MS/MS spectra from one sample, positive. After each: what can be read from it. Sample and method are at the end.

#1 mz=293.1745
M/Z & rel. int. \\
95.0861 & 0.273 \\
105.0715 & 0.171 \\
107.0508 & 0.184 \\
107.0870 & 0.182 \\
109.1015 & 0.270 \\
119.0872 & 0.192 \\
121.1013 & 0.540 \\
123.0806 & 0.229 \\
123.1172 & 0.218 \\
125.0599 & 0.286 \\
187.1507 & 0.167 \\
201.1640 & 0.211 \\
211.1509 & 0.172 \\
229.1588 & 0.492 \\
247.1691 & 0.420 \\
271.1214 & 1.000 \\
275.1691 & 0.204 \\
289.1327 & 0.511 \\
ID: Mass differences fit CH2O2 to 247.1691, CH2O2 + H2O to 229.1588. Low-mass fragments fit 125.0599 C7H9O2+, 123.1172 C9H15+, 109.1015 C8H13+, 95.0861 C7H11+. Elutes at 4.1 min.

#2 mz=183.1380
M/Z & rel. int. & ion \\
81.0704 & 0.414 & C6H9+ \\
83.0860 & 0.281 & C6H11+ \\
84.9611 & 0.239 &  \\
85.0289 & 0.447 & C4H5O2+ \\
95.0860 & 0.613 & C7H11+ \\
97.0653 & 0.157 & C6H9O+ \\
109.1014 & 0.255 & C8H13+ \\
113.9639 & 1.000 &  \\
123.1170 & 0.241 & C9H15+ \\
131.9743 & 0.487 &  \\
137.1324 & 0.325 & C10H17+ \\
141.0698 & 0.154 &  \\
141.9585 & 0.184 &  \\
149.1345 & 0.180 &  \\
155.1451 & 0.198 &  \\
159.9692 & 0.241 &  \\
165.1272 & 0.331 & C11H17O+ \\
183.1380 & 0.500 & precursor \\
ID: Ion formula C11H19O2+; adduct and structure open. (p = 0.99). Elutes at 4.1 min.

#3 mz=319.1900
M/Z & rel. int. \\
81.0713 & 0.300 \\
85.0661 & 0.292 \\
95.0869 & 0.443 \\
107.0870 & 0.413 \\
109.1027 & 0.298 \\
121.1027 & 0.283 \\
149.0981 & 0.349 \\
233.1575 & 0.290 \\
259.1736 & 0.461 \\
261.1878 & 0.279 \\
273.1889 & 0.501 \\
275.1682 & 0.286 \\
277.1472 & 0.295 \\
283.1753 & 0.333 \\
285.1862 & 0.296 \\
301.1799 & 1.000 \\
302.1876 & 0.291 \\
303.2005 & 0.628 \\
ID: Mass differences fit H2O to 301.1799. Elutes at 4.1 min.

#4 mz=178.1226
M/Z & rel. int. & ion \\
81.0704 & 0.050 & C6H9+ \\
91.0547 & 0.161 & C7H7+ \\
93.0713 & 0.037 &  \\
95.0859 & 0.062 & C7H11+ \\
105.0701 & 0.043 & C8H9+ \\
107.0870 & 0.033 &  \\
119.0493 & 0.487 & C8H7O+ \\
119.0857 & 0.043 & C9H11+ \\
120.0541 & 0.051 &  \\
121.1014 & 0.057 &  \\
133.1012 & 0.043 & C10H13+ \\
135.1171 & 0.042 & C10H15+ \\
147.0458 & 0.033 &  \\
149.0234 & 0.166 &  \\
150.0266 & 0.121 &  \\
161.1323 & 0.101 &  \\
165.0241 & 0.030 &  \\
178.1224 & 1.000 & precursor \\
ID: Ion C11H16NO+, likely [M]+ of C11H16NO; structure open. (p = 0.83). Elutes at 4.1 min.
Structure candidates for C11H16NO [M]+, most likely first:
  0.30 (2-formylphenyl)methyl-trimethylazanium, C[N+](C)(C)Cc1ccccc1C=O
  0.25 (3-formylphenyl)methyl-trimethylazanium, C[N+](C)(C)Cc1cccc(C=O)c1
  0.09 trimethyl(phenacyl)azanium, C[N+](C)(C)CC(=O)c1ccccc1
  0.36 none of these

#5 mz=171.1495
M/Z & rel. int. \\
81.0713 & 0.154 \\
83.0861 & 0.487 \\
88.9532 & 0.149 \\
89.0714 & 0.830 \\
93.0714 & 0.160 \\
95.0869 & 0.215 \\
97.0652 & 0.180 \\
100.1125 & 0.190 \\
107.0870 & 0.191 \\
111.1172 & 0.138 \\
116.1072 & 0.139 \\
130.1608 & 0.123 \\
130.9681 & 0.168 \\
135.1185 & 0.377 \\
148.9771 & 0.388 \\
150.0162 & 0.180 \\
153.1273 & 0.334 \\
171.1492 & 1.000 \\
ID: Ion formula probably C9H19N2O+. Elutes at 4.1 min.

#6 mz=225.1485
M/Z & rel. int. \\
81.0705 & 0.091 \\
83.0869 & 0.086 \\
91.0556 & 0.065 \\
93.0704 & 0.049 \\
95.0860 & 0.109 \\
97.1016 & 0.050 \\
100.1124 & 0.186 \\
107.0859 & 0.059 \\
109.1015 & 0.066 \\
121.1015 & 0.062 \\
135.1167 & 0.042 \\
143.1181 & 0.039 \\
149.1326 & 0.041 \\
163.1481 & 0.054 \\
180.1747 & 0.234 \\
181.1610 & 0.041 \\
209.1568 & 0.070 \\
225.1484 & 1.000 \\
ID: Ion formula probably C13H21O3+. Elutes at 4.1 min.

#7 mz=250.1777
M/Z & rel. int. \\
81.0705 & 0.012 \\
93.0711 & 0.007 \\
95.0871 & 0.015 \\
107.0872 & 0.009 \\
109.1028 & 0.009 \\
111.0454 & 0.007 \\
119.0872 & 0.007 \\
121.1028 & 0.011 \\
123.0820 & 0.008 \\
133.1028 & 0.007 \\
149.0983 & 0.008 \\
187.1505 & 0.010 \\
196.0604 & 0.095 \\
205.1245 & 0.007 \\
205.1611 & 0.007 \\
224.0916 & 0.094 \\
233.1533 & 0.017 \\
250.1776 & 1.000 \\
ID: Ion formula C13H25NNaO2+; adduct and structure open. This ion alone may not settle the call. Elutes at 4.1 min.

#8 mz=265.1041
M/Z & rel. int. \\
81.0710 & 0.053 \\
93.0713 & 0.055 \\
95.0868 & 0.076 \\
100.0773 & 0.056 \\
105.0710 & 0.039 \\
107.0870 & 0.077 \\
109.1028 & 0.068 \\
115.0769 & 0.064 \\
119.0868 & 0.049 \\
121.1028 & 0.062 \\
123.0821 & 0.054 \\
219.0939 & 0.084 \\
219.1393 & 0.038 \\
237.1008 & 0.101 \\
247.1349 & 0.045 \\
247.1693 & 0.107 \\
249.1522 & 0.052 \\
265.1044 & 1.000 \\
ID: Ion formula probably C12H18NaO5+. A better scan would help confirm this. Elutes at 4.1 min.

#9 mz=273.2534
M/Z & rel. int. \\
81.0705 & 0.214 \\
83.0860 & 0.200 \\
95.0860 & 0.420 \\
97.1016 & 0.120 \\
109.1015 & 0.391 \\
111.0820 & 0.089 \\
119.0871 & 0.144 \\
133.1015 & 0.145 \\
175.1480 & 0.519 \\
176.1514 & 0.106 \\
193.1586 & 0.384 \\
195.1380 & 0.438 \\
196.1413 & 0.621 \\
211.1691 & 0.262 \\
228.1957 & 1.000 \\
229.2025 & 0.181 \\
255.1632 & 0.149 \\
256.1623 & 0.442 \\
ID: Ion formula probably C15H33N2O2+. The call may need more than this one scan. Elutes at 4.2 min.

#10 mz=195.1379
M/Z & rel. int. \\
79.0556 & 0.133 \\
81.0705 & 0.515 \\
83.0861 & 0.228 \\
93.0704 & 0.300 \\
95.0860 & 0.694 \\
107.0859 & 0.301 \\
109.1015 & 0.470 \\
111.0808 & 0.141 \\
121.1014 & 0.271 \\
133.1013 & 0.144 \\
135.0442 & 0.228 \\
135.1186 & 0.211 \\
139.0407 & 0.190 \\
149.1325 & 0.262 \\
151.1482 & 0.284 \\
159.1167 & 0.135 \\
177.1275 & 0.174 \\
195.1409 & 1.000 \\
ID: Mass differences fit H2O to 177.1275, 2 H2O to 159.1167, CO2 to 151.1482, CH2O2 to 149.1325. Candidate ion formulas, none certain: C12H19O2+ (75% of fragment height). Under C12H19O2+: fragments: 177.1275 C12H17O+, 159.1167 C12H15+, 151.1482 C11H19+, 149.1325 C11H17+, 133.1013 C10H13+, 111.0808 C7H11O+, 109.1015 C8H13+, 107.0859 C8H11+, 95.0860 C7H11+, 93.0704 C7H9+, 83.0861 C6H11+, 81.0705 C6H9+. Elutes at 4.2 min.

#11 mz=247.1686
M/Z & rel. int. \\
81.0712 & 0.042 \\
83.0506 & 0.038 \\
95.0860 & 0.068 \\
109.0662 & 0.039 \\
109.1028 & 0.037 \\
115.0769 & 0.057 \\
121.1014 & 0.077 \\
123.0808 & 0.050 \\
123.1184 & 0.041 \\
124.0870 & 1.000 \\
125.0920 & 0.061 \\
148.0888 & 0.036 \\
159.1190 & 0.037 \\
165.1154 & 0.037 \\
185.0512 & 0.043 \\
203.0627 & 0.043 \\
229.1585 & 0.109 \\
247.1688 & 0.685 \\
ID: Ion formula probably C16H23O2+. May be an in-source fragment. Elutes at 4.2 min.

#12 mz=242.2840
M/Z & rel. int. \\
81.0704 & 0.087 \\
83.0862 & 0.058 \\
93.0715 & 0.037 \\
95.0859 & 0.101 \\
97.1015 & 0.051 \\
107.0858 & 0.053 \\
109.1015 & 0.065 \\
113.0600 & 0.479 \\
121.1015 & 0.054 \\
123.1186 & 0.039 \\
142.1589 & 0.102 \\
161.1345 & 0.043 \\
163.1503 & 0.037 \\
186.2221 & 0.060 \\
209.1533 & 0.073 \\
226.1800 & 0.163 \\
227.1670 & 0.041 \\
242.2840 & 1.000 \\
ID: Ion formula probably C16H36N+. Elutes at 4.2 min.

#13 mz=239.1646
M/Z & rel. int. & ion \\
81.0705 & 0.080 & C6H9+ \\
93.0703 & 0.059 & C7H9+ \\
95.0860 & 0.083 & C7H11+ \\
107.0859 & 0.056 & C8H11+ \\
109.0287 & 0.132 & C6H5O2+ \\
109.1015 & 0.057 & C8H13+ \\
111.0808 & 0.034 &  \\
119.0860 & 0.033 &  \\
121.1028 & 0.059 &  \\
123.1171 & 0.034 &  \\
127.0391 & 1.000 & C6H7O3+ \\
128.0425 & 0.086 &  \\
135.1167 & 0.039 &  \\
175.1483 & 0.038 &  \\
183.1016 & 0.038 &  \\
221.1564 & 0.063 &  \\
223.1726 & 0.058 &  \\
239.1642 & 0.121 & precursor \\
ID: Ion formula probably C14H23O3+. (p = 0.84). Elutes at 4.2 min.

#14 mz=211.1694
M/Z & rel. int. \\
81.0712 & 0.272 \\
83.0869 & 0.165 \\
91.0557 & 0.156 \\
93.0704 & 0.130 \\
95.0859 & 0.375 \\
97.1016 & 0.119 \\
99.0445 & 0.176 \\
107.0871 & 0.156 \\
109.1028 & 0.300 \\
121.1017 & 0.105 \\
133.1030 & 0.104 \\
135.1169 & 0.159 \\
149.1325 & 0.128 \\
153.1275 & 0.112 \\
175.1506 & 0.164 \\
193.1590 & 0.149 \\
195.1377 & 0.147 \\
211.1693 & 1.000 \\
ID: Ion formula C13H23O2+; adduct and structure open. A better scan would help confirm this. Elutes at 4.2 min.

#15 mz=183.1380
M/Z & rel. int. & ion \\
81.0704 & 0.491 & C6H9+ \\
83.0861 & 0.346 & C6H11+ \\
84.9602 & 0.286 &  \\
85.0289 & 0.570 & C4H5O2+ \\
95.0860 & 0.659 & C7H11+ \\
99.0445 & 0.209 & C5H7O2+ \\
107.0859 & 0.157 & C8H11+ \\
109.1015 & 0.318 & C8H13+ \\
113.0599 & 0.193 & C6H9O2+ \\
113.9639 & 1.000 &  \\
123.1170 & 0.247 & C9H15+ \\
131.9743 & 0.451 &  \\
137.1325 & 0.295 & C10H17+ \\
141.0697 & 0.171 &  \\
155.1430 & 0.275 & C10H19O+ \\
159.9713 & 0.184 &  \\
165.1297 & 0.260 &  \\
183.1379 & 0.596 & precursor \\
ID: Ion formula C11H19O2+; adduct and structure open. (p = 0.99). Elutes at 4.2 min.

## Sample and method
Instrument: Orbitrap (Q-Exactive)
Study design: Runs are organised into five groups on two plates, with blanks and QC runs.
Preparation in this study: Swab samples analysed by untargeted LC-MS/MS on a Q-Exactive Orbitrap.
This injection: run type: pooled QC
